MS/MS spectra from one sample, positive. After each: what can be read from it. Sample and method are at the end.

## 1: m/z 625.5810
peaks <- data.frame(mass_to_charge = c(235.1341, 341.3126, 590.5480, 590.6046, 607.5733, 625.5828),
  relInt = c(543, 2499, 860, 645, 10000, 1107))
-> Mass differences fit H2O to 607.5733. Tentative composition C39H77O5+. This ion alone may not settle the call. Elutes at 531 s.

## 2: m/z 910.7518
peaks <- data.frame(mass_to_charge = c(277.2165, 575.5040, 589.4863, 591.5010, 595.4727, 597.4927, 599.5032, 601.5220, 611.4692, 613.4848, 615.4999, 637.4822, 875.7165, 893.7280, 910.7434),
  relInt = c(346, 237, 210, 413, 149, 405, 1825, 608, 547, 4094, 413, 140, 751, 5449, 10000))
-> Mass differences fit NH3 to 893.7280, H2O + NH3 to 875.7165. Fragments: 893.7280 C57H97O7+, 613.4848 C39H65O5+, 599.5032 C39H67O4+. Ion C57H100NO7+, likely [M+NH4]+ of C57H96O7; structure open. Likely class: Glycerolipids. Estimated probability 0.94. Elutes at 540 s.

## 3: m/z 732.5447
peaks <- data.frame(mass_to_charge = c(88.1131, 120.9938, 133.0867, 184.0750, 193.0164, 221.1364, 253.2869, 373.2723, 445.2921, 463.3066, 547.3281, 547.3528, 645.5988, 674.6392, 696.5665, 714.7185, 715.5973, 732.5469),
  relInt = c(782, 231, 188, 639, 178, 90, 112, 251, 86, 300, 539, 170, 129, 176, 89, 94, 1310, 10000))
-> Small ions: 133.0867 C6H13O3+, 88.1131 C5H14N+. Formula: undetermined. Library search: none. Elutes at 542 s.

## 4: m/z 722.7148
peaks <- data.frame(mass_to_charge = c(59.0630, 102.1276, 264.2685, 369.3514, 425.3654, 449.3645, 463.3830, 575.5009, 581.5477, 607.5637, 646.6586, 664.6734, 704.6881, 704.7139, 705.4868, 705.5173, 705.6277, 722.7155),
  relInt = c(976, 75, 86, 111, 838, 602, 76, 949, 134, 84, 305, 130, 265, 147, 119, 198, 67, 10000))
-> Small ions: 102.1276 C6H16N+. Formula: undetermined. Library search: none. Elutes at 544 s.

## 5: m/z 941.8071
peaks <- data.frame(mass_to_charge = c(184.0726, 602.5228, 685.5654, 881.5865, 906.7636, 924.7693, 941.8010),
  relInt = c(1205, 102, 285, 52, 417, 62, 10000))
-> Assigned ions: 906.7636 C55H105NO6P+, 184.0726 C5H15NO4P+. Tentative composition C55H110N2O7P+. Estimated probability 0.59. Elutes at 545 s.
Candidates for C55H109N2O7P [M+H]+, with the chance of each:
- 0.07 CCCCCCCCCCCC=CC(OC(=O)CCCCCCCCCCCCCCC)C(COP(=O)([O-])OCC[N+](C)(C)C)NC(=O)CCCCCCCCCCCCCCCCC
- 0.04 CCCCCCCCCCCCCC=CC(OC(=O)CCCCCCCCCCCCCCC)C(COP(=O)([O-])OCC[N+](C)(C)C)NC(=O)CCCCCCCCCCCCCCC
- 0.89 not listed

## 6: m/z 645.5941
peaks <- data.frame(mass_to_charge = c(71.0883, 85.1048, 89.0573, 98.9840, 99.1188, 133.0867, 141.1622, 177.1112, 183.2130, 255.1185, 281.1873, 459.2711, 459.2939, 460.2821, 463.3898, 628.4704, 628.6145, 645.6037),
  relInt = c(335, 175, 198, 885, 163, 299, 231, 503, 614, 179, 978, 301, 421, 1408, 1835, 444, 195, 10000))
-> Small ions: 133.0867 C6H13O3+. Commonly read as 133.0867 (polyethylene glycol unit), though other structures fit. Formula: undetermined. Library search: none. Elutes at 551 s.

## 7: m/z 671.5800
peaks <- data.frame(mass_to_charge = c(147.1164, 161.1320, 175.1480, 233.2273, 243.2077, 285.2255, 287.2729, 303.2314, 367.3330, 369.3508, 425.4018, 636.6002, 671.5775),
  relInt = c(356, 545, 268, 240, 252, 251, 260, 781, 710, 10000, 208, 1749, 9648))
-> Peaks explained: 369.3508 C27H45+, 303.2314 C20H31O2+. Probably CE 20:5, C47H74O2, as [M+H]+. Estimated probability 0.72. Elutes at 554 s.

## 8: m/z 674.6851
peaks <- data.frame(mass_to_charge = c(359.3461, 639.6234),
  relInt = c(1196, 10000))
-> Reads as inorganic or metal-containing ion. Estimated probability 0.80. Elutes at 557 s.

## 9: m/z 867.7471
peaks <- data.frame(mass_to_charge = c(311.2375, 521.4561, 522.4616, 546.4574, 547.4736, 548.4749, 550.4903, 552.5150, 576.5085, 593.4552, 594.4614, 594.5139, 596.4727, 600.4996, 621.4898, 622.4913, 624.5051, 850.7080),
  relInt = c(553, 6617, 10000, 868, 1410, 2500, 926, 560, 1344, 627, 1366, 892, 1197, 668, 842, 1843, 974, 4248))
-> Tentative composition C54H100NaO6+. Elutes at 585 s.

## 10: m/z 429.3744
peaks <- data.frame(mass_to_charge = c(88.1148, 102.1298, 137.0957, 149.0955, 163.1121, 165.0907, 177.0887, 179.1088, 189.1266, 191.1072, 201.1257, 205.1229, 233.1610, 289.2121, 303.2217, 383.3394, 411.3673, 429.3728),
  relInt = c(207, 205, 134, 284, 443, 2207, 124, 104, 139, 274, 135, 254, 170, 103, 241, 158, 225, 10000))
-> The ion is C29H49O2+. Likely class: Prenol lipids. A better scan would help confirm this. Estimated probability 0.94. Elutes at 587 s.
Candidates, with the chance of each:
- 0.10 Cc1c(C)c2c(c(C)c1O)C=CC(C)(CCCC(C)CCCC(C)CCCC(C)C)O2 as [M+H]+
- 0.07 Tocopherylquinone, CC1=C(C)C(=O)C(CCC(C)(O)CCCC(C)CCCC(C)CCCC(C)C)=C(C)C1=O as [M+H-H2O]+
- 0.03 Cc1c(C)c2c(c(C)c1O)CCC(C)(CCCC(C)CCCC(C)CCCC(C)(C)O)O2 as [M+H-H2O]+
- 0.03 13-hydroxy-alpha-tocopherol, Cc1c(C)c2c(c(C)c1O)CCC(C)(CCCC(C)CCCC(C)CCCC(C)CO)O2 as [M+H-H2O]+
- 0.77 not listed

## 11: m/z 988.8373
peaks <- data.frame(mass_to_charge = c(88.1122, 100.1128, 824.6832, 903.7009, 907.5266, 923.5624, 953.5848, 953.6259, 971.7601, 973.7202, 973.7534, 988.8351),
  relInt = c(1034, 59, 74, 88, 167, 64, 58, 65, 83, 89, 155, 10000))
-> Tentative composition C64H110NO6+. A better scan would help confirm this. Estimated probability 0.70. Elutes at 592 s.

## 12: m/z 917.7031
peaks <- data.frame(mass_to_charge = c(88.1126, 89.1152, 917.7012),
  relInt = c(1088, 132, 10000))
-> The ion is C57H98KO6+. This ion alone may not settle the call. Elutes at 606 s.

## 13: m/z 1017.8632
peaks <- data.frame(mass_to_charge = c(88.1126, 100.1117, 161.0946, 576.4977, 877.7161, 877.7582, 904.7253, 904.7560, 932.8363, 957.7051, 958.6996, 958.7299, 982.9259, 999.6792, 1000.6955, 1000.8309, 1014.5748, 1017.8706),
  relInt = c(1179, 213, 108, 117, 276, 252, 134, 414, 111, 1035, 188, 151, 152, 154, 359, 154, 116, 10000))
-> Mass differences fit NH3 to 1000.8309. Small ions: 100.1117 C6H14N+, 88.1126 C5H14N+. Formula: undetermined. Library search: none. Elutes at 612 s.

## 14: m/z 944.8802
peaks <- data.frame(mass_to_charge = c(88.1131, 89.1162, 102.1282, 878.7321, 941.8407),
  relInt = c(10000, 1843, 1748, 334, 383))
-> Small ions: 102.1282 C6H16N+, 88.1131 C5H14N+. Formula: undetermined. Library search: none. Elutes at 614 s.

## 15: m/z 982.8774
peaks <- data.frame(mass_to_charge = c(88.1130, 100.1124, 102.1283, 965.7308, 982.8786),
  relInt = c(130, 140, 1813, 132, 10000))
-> Tentative composition C63H116NO6+. Estimated probability 0.82. Elutes at 617 s.

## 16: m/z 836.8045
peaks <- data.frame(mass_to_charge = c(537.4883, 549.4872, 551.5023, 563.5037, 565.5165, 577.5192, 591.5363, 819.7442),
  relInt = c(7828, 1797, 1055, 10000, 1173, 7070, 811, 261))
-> Peaks explained: 565.5165 C36H69O4+, 551.5023 C35H67O4+, 537.4883 C34H65O4+. Tentative composition C53H106NO5+. Elutes at 623 s.

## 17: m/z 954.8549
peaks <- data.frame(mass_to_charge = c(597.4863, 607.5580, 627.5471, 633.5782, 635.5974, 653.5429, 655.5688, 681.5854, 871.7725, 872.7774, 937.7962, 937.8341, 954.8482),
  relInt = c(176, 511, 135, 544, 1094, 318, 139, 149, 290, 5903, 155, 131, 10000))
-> Assigned ions: 872.7774 C55H102NO6+, 635.5974 C41H79O4+. Tentative composition C61H112NO6+. Likely class: Glycerolipids. Estimated probability 0.70. Elutes at 652 s.

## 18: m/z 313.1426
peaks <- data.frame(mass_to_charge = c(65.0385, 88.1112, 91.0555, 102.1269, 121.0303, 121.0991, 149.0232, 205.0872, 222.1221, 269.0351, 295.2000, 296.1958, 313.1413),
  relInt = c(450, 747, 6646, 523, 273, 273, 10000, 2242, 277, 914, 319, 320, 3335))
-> Fragments: 205.0872 C12H13O3+, 149.0232 C8H5O3+, 91.0555 C7H7+. Likely Benzyl butyl phthalate, CCCCOC(=O)c1ccccc1C(=O)OCc1ccccc1 or a close isomer (C19H20O4, [M+H]+). Likely class: Benzene and substituted derivatives. Estimated probability 0.80. Elutes at 653 s.
Candidates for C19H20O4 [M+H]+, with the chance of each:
- 0.44 Benzyl butyl phthalate, CCCCOC(=O)c1ccccc1C(=O)OCc1ccccc1
- 0.56 not listed

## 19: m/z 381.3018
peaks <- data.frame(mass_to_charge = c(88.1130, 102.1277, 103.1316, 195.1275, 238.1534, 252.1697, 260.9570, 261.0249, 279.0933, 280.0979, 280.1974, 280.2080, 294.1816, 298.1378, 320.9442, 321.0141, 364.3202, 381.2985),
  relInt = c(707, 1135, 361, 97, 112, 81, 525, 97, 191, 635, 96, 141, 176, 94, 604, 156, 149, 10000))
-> Small ions: 102.1277 C6H16N+, 88.1130 C5H14N+. Formula: undetermined. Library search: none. Elutes at 800 s.

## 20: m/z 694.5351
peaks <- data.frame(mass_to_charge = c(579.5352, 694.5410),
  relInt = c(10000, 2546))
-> Tentative composition C37H77NO8P+. Elutes at 802 s.

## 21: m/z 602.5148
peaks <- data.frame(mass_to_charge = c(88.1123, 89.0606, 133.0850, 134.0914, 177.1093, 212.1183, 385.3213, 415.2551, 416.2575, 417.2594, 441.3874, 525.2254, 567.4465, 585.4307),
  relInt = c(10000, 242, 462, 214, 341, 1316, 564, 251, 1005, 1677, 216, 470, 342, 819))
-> Small ions: 88.1123 C5H14N+. Tentative formulas, best first: C38H68NO4+ (49% of fragment height). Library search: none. Elutes at 838 s.

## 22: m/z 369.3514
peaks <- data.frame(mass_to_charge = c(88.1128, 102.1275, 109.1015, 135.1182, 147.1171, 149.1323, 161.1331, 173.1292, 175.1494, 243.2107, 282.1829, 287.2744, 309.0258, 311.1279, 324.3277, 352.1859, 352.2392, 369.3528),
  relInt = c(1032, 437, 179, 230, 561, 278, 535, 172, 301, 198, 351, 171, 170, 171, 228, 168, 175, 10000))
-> Fragment formulas: 161.1331 C12H17+, 147.1171 C11H15+. Tentative composition C27H45+. Elutes at 844 s.

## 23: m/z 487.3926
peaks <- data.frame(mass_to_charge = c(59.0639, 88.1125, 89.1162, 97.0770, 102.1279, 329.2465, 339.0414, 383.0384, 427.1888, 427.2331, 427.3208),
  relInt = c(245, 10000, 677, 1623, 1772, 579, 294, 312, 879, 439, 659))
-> Small ions: 102.1279 C6H16N+, 97.0770 C5H9N2+, 88.1125 C5H14N+. Tentative formulas, best first: C30H51N2O3+ (65% of fragment height). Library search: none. Elutes at 859 s.

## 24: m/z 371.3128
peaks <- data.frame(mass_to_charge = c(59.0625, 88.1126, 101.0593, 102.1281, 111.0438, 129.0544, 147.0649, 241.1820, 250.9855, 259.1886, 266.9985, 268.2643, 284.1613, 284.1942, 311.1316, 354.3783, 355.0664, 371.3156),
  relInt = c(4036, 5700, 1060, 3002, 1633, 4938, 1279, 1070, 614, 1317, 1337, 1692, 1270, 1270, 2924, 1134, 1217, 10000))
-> Small ions: 102.1281 C6H16N+, 88.1126 C5H14N+. Formula: undetermined. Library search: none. Elutes at 872 s.

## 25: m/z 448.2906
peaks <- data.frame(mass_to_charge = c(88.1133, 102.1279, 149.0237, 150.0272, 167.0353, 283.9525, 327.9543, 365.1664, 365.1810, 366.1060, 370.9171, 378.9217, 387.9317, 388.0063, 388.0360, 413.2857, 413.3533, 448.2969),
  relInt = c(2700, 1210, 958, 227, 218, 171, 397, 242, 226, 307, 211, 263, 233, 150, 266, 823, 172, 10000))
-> Small ions: 102.1279 C6H16N+, 88.1133 C5H14N+. Formula: undetermined. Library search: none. Elutes at 959 s.

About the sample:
Species: Rattus norvegicus
Treatment: untrained control
Material: plasma
Time: 14 week of age
Sex: Male
Strain: high capacity runner (HCR)
Method: RP LC-QTOF
Title: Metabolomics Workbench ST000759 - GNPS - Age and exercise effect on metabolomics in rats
